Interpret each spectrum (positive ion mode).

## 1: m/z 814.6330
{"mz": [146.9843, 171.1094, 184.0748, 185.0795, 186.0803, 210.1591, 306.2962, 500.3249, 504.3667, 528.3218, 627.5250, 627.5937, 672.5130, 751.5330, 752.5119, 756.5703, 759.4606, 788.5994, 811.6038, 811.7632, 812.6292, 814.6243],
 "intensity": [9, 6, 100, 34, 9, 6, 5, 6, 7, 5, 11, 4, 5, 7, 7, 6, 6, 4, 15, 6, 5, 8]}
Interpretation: Best ion formula, uncertain: C46H89NO8P+. Retention 11.7 min.

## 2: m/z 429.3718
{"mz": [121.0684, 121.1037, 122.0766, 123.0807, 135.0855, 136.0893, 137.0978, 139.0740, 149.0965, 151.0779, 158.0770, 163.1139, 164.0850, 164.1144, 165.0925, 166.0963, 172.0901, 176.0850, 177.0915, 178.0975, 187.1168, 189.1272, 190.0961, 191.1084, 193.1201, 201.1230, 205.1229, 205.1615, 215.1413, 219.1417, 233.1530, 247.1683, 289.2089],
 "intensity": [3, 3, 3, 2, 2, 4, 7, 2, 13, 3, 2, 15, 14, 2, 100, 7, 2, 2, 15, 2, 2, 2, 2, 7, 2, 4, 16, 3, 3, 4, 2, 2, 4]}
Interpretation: Composition C29H49O2+; not identified further. This scan alone may not settle the call. Retention 11.8 min.

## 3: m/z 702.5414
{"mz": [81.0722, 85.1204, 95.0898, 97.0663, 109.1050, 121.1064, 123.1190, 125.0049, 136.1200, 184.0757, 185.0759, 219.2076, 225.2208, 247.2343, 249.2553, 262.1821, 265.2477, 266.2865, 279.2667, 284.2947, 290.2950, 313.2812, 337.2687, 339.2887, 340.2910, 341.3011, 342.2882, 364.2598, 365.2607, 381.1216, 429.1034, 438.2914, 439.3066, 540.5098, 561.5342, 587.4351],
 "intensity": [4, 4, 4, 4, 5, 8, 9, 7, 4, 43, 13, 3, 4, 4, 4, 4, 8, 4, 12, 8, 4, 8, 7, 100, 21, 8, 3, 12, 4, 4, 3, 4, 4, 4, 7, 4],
 "ann": ["", "", "", "", "", "", "", "", "", "C12H10NO+", "", "", "", "", "", "", "", "", "", "C18H38NO+", "", "", "", "C21H39O3+", "", "", "", "C22H36O4+•", "", "", "", "", "", "", "", ""]}
Interpretation: Composition C39H77NO7P+; not identified further. This scan alone may not settle the call. Retention 11.8 min.

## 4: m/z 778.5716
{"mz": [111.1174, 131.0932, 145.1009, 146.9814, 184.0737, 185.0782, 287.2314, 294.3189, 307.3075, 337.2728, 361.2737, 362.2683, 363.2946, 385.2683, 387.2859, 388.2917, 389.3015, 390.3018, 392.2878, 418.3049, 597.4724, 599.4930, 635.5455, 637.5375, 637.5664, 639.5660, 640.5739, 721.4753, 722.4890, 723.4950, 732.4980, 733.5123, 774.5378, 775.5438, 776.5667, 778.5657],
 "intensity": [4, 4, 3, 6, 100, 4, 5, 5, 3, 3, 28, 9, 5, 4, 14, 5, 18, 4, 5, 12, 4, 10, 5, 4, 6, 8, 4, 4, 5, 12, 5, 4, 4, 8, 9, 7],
 "ann": ["C8H15+", "", "", "", "C5H15NO4P+", "", "", "", "", "", "C23H37O3+", "C22H36NO3+", "", "", "", "", "", "", "", "", "", "", "", "", "C40H78O3P+", "", "", "", "", "", "", "", "", "", "", ""]}
Interpretation: Ion C45H81NO7P+, likely [M+H]+ of C45H80NO7P; structure open. Class: Glycerophospholipids. This scan alone may not settle the call. Retention 11.8 min.

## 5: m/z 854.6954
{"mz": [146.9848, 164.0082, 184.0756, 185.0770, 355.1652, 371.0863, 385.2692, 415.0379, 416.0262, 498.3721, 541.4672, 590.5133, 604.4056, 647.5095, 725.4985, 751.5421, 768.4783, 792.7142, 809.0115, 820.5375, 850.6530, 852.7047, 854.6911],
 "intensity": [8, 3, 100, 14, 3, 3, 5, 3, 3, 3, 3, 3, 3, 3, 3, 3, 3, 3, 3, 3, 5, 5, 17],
 "ann": ["C4H4O4P+", "", "C12H10NO+", "", "", "", "", "", "", "", "", "", "", "", "", "", "", "", "", "", "", "", "precursor"]}
Interpretation: Ion C50H97NO7P+, likely [M+H]+ of C50H96NO7P; structure open. Retention 11.8 min.

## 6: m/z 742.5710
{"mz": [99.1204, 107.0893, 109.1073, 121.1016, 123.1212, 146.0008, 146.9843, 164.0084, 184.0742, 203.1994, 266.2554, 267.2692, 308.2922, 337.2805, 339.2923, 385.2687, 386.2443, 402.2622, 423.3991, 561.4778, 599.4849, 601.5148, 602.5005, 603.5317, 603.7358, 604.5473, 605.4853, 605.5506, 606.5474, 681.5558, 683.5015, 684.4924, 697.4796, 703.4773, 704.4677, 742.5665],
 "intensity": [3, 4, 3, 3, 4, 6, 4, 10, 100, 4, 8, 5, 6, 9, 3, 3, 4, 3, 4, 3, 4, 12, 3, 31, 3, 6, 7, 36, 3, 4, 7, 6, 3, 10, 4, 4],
 "ann": ["", "", "", "", "", "C4H5NO3P+", "", "", "C5H15NO4P+", "", "", "C18H35O+", "", "", "", "", "", "", "", "", "", "", "", "", "", "", "", "C39H73O4+", "", "", "C39H72O7P+", "", "", "", "", "precursor"]}
Interpretation: Likely the lipid PC O-34:3 (C42H80NO7P, [M+H]+). This scan alone may not settle the call. Retention 11.9 min.

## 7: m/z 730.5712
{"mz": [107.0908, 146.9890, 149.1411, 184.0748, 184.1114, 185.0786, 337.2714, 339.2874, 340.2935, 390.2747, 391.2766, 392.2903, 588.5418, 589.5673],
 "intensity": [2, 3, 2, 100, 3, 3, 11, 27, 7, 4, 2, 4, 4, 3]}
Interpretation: Composition C41H81NO7P+; not identified further. This scan alone may not settle the call. Retention 12.0 min.

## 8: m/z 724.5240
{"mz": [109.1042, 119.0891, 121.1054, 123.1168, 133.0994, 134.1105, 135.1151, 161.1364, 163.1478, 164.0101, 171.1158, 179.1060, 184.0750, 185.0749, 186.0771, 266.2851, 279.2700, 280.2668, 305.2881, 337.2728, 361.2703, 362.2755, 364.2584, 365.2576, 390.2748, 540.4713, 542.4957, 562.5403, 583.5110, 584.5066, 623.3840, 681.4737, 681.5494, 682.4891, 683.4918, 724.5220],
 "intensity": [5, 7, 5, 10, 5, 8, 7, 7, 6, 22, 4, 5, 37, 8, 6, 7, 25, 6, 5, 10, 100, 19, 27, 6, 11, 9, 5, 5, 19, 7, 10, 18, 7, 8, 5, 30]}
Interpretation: Composition C41H75NO7P+; not identified further. This scan alone may not settle the call. Retention 12.0 min.

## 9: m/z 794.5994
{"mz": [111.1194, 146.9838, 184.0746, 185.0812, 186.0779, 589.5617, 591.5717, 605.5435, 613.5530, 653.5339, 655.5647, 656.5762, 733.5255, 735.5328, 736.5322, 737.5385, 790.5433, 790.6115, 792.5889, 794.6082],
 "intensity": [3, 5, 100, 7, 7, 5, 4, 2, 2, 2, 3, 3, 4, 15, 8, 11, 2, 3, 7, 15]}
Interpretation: Best ion formula, uncertain: C46H85NO7P+. This scan alone may not settle the call. Retention 12.1 min.

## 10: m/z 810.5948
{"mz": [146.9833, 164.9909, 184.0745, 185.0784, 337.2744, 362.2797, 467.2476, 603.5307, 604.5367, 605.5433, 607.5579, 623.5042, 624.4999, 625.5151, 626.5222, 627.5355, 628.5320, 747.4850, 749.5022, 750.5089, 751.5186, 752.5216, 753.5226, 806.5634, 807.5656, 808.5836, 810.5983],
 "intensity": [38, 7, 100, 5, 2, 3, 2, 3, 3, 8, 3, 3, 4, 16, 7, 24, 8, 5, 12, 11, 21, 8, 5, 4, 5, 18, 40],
 "ann": ["", "", "C5H15NO4P+", "", "", "", "", "", "", "", "", "", "", "C34H74O7P+", "", "C41H71O4+", "C40H70NO4+", "", "", "", "", "", "", "", "", "", "precursor"]}
Interpretation: A weak lead: PC 38:4, C46H84NO8P, [M+H]+. This scan alone may not settle the call. Retention 12.1 min.

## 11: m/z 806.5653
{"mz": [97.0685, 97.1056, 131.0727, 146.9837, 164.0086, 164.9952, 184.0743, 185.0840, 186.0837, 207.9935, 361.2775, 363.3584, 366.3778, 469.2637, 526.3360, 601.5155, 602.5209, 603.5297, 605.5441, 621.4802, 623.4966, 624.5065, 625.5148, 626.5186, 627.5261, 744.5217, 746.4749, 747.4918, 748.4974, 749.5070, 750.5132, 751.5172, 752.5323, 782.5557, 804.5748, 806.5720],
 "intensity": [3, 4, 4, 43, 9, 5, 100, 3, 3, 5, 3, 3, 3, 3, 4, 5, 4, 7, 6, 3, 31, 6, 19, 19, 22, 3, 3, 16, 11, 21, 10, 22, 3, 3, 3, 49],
 "ann": ["", "", "", "C4H4O4P+", "", "C4H6O5P+", "C5H15NO4P+", "", "", "", "", "", "", "", "", "", "", "", "", "", "", "", "C34H74O7P+", "", "", "", "", "", "", "", "", "C42H74NO8P+•", "", "", "", "precursor"]}
Interpretation: Likely the lipid PC 38:6 (C46H80NO8P, [M+H]+). Retention 12.1 min.

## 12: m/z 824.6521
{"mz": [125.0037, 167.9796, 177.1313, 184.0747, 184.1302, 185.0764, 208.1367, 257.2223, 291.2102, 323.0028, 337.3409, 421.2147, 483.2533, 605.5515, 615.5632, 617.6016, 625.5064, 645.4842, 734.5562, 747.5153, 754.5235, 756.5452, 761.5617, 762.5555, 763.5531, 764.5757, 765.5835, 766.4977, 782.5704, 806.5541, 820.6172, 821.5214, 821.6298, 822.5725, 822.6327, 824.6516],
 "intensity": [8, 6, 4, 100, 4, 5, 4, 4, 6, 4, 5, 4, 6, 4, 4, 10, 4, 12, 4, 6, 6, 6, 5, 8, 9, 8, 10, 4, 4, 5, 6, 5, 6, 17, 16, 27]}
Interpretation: Best ion formula, uncertain: C48H91NO7P+. Retention 12.1 min.

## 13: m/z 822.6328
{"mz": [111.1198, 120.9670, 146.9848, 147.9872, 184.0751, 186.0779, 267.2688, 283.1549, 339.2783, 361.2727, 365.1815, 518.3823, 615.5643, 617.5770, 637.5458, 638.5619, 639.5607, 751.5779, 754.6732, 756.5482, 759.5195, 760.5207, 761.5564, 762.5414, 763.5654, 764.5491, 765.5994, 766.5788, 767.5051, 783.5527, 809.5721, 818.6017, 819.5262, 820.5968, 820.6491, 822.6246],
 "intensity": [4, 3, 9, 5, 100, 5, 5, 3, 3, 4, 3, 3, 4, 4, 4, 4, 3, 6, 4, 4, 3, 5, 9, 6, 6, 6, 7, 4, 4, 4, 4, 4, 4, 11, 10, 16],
 "ann": ["", "", "C4H4O4P+", "", "C12H10NO+", "", "C18H35O+", "", "", "C23H37O3+", "", "", "", "", "", "", "", "C48H80O4P+", "", "", "", "", "", "", "C45H80O7P+", "", "", "C44H81NO7P+", "", "", "", "", "", "", "", ""]}
Interpretation: Ion C48H89NO7P+, likely [M+H]+ of C48H88NO7P; structure open. Class: Glycerophospholipids. Retention 12.2 min.

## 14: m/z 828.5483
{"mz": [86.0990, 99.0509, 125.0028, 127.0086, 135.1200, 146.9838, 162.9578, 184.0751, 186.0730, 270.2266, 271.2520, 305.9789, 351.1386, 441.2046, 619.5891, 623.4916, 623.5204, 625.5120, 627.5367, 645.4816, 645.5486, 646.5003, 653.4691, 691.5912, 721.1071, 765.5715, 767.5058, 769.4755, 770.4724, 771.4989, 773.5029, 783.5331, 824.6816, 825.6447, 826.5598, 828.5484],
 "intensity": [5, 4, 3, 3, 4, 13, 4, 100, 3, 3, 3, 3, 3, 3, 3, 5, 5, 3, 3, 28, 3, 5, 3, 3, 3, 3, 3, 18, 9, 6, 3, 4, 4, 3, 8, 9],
 "ann": ["", "", "", "", "", "C4H4O4P+", "", "C12H10NO+", "", "", "", "", "", "", "", "", "C45H67O+", "", "", "", "", "C46H64NO+", "", "", "", "", "", "", "", "C45H72O8P+", "", "", "", "", "", "precursor"]}
Interpretation: Best ion formula, uncertain: C48H79NO8P+. Class: Glycerophospholipids. Retention 12.4 min.

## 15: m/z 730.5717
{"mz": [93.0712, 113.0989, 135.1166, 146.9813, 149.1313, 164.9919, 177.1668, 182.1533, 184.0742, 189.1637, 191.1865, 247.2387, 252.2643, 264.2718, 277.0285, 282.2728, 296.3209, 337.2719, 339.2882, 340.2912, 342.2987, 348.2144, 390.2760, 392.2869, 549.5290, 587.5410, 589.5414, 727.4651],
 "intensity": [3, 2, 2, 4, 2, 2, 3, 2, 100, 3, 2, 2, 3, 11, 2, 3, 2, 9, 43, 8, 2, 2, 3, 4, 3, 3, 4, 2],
 "ann": ["", "", "", "", "", "", "", "", "C5H15NO4P+", "", "", "", "", "", "", "", "", "", "C21H39O3+", "", "", "", "", "", "", "", "", ""]}
Interpretation: Best ion formula, uncertain: C41H81NO7P+. Retention 12.4 min.

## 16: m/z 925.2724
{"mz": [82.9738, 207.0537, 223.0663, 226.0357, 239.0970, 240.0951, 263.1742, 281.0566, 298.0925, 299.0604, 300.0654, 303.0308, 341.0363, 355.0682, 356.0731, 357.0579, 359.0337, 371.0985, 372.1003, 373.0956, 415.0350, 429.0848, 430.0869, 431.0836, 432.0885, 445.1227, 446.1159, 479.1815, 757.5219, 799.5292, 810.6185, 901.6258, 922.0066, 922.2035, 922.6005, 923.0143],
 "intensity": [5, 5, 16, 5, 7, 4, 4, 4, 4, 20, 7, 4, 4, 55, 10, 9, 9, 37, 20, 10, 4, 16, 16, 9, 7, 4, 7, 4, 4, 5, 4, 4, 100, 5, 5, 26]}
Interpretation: Likely siloxane background ion. This scan alone may not settle the call. Retention 12.4 min.

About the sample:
Organism or sample type: Homo sapiens
Instrument: maXis
Preparation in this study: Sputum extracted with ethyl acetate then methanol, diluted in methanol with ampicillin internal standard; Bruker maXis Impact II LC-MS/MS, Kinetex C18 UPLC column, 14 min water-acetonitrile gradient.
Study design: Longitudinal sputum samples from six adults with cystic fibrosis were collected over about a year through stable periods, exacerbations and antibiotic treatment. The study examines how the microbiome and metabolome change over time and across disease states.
Sample metadata: extract: ethyl acetate and methanol; clinical group: cystic fibrosis; method: Bruker maXis Impact II, C18 reversed-phase LC-MS/MS; material: sputum
Project: Longitudinal CF Sputum Samples
MassIVE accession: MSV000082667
